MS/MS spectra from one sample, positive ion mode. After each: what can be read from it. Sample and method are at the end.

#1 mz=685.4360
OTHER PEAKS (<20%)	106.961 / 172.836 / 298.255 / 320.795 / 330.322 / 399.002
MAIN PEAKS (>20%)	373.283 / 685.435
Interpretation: The ion is C42H63NaO4P+. Another ion of the same compound would help confirm this. tR 11.9 min.

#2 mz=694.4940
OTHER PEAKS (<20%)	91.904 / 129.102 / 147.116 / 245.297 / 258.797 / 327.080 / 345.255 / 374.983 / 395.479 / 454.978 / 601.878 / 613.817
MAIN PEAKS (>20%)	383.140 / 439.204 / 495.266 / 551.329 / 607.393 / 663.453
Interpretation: Losses from the precursor: CH5N to 663.453. By mass alone: 129.102 C6H13N2O+. tR 11.8 min.

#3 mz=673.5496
OTHER PEAKS (<20%)	80.869 / 87.094 / 223.864 / 266.186 / 317.813 / 393.065
MAIN PEAKS (>20%)	373.283 [C21H38N2NaO2+] / 387.299 [C22H40N2NaO2+] / 673.549 [precursor]
Interpretation: [M+Na]+ of C39H74N2O5; a weak lead is CCCCCC=CCCCCCCCC(=O)OC(CCCCCCCCCC)CCCCCCCC(=O)NC(CCCN)C(=O)O or something close to it. Another ion of the same compound would help confirm this. Confidence 0.51. tR 12.0 min.

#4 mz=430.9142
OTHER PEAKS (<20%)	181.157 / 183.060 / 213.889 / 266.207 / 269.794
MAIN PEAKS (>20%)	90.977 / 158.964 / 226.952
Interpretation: Probably not a sample metabolite as such: salt cluster ion, C6H6O12Na7+. Confidence 0.84. tR 12.8 min.

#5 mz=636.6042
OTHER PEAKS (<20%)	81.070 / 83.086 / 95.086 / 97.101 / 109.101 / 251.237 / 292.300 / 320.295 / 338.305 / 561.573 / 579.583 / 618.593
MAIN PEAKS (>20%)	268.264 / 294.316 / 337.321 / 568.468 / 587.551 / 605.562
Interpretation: Tentative formulas, best first: C39H78N3O3+ (score 0.88, explains 94%). The first would be C39H77N3O3 as [M+H]+. Assuming C39H78N3O3+: fragment formulas: 618.593 C39H76N3O2+, 605.562 C38H73N2O3+, 587.551 C38H71N2O2+, 579.583 C37H75N2O2+, 561.573 C37H73N2O+, 338.305 C21H40NO2+, 337.321 C21H41N2O+, 320.295 C21H38NO+, 294.316 C20H40N+, 292.300 C20H38N+, 268.264 C17H34NO+, 251.237 C17H31O+, 109.101 C8H13+, 97.101 C7H13+, 95.086 C7H11+, 83.086 C6H11+, 81.070 C6H9+. Losses from the precursor: H2O to 618.593, CH5N to 605.562. tR 12.0 min.

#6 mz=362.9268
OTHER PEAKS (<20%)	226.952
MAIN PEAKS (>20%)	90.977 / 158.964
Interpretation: Reads as inorganic or metal-containing ion. Confidence 0.80. tR 12.9 min.

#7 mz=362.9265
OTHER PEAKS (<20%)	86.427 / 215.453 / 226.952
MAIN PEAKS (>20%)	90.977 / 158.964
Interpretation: Reads as inorganic or metal-containing ion. Confidence 0.80. tR 11.9 min.

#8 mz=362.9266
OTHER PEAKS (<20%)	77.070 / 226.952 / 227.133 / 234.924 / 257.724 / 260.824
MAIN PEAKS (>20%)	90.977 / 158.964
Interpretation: Reads as inorganic or metal-containing ion. Confidence 0.80. tR 11.6 min.

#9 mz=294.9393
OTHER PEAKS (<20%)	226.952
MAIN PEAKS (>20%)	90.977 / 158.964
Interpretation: Reads as inorganic or metal-containing ion. Confidence 0.80. tR 13.0 min.

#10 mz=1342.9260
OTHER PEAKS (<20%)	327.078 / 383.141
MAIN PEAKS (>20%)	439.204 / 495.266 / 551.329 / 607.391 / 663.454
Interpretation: Best ion formula, uncertain: C84H130NO8P2+. Another ion of the same compound would help confirm this. Some main peaks are unassigned, so the spectrum may be mixed. tR 11.8 min.

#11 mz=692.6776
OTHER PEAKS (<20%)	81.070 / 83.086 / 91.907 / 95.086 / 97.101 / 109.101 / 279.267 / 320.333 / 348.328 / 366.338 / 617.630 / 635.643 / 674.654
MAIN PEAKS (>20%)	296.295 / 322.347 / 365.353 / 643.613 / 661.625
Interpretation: By mass alone: 109.101 C8H13+, 97.101 C7H13+, 95.086 C7H11+, 83.086 C6H11+, 81.070 C6H9+. tR 12.2 min.

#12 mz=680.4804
OTHER PEAKS (<20%)	327.078 [C18H16O4P+]
MAIN PEAKS (>20%)	383.141 [C22H24O4P+] / 439.204 [C26H32O4P+] / 495.266 [C30H40O4P+] / 551.329 [C34H48O4P+] / 607.391 [C38H56O4P+] / 663.454 [C42H64O4P+]
Interpretation: [M+NH4]+ of C42H63O4P, probably Tris(2,4-di-tert-butylphenyl)phosphate, CC(C)(C)c1ccc(OP(=O)(Oc2ccc(C(C)(C)C)cc2C(C)(C)C)Oc2ccc(C(C)(C)C)cc2C(C)(C)C)c(C(C)(C)C)c1. Likely class: Organic phosphoric acids and derivatives. Confidence 0.84. tR 11.7 min.
Candidates for C42H63O4P [M+NH4]+, with the chance of each: Tris(2,4-di-tert-butylphenyl)phosphate, CC(C)(C)c1ccc(OP(=O)(Oc2ccc(C(C)(C)C)cc2C(C)(C)C)Oc2ccc(C(C)(C)C)cc2C(C)(C)C)c(C(C)(C)C)c1: 0.84 | none of these: 0.16

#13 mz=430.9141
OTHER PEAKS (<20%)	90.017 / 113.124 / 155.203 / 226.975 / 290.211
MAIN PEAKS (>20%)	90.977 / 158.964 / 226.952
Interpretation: Probably not a sample metabolite as such: salt cluster ion, C6H6O12Na7+. Confidence 0.84. tR 12.1 min.

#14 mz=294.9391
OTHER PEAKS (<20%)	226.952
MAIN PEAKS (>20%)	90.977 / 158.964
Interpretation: Reads as inorganic or metal-containing ion. Confidence 0.80. tR 12.1 min.

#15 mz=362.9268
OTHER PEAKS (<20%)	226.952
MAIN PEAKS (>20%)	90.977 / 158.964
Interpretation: Reads as inorganic or metal-containing ion. Confidence 0.80. tR 12.4 min.

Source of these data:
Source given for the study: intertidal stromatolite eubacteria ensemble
MS platform: Q Exactive
Preparation in this study: Stromatolite extracts and Combiflash C18 fractions analysed by LC-MS/MS on a Q Exactive.
Setting: intertidal pool
Project: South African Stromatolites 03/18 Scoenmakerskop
